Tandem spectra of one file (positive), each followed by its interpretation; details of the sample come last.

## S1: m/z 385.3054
57.071 / 75 (C4H9+) | 59.061 / 151 (C2H7N2+)
83.061 / 132 (C4H7N2+) | 83.086 / 48 (C6H11+)
84.045 / 326 (C4H6NO+) | 95.086 / 75 (C7H11+)
100.112 / 54 (C6H14N+) | 101.071 / 62 (C4H9N2O+)
103.076 / 65 (C5H11O2+) | 109.101 / 74 (C8H13+)
129.066 / 270 (C5H9N2O2+) | 130.050 / 1000 (C5H8NO3+)
147.077 / 331 (C5H11N2O3+) | 385.304 / 72 (C21H41N2O4+ (precursor))
Assignment: [M+H]+ of C21H40N2O4; probably Gln-C16:0, CCCCCCCCCCCCCCCC(=O)NC(CCC(N)=O)C(=O)O or a near isomer. Likely class: Carboxylic acids and derivatives. (p = 0.89). Retention 3.8 min.
Candidates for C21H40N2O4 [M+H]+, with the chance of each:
Gln-C16:0, CCCCCCCCCCCCCCCC(=O)NC(CCC(N)=O)C(=O)O: 89%
none of these: 11%

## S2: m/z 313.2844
56.050 / 320 (C3H6N+) | 57.071 / 215 (C4H9+)
67.055 / 181 (C5H7+) | 69.071 / 272 (C5H9+)
71.050 / 188 (C4H7O+) | 71.086 / 265 (C5H11+)
74.072 / 335 | 76.040 / 259 (C2H6NO2+)
81.070 / 253 (C6H9+) | 83.086 / 221 (C6H11+)
95.086 / 385 (C7H11+) | 238.252 / 856
270.278 / 288 | 313.284 / 1000 (C18H37N2O2+ (precursor))
Assignment: C18H37N2O2+; most likely C18H36N2O2 as [M+H]+. No structure assigned. (p = 0.70). Retention 4.5 min.

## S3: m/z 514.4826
57.071 / 687 (C4H9+) | 71.086 / 716 (C5H11+)
81.070 / 241 (C6H9+) | 85.102 / 516 (C6H13+)
93.070 / 118 (C7H9+) | 95.086 / 135 (C7H11+)
101.060 / 351 (C5H9O2+) | 111.044 / 305 (C6H7O2+)
129.055 / 347 (C6H9O3+) | 147.065 / 122 (C6H11O4+)
223.168 / 137 | 311.256 / 113
410.286 / 277 | 446.264 / 1000
Assignment: Ion formula probably C31H64NO4+. (p = 0.55). Retention 4.9 min.

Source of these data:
Sample origin: Homo sapiens
Instrument: Q-Exactive MS
Study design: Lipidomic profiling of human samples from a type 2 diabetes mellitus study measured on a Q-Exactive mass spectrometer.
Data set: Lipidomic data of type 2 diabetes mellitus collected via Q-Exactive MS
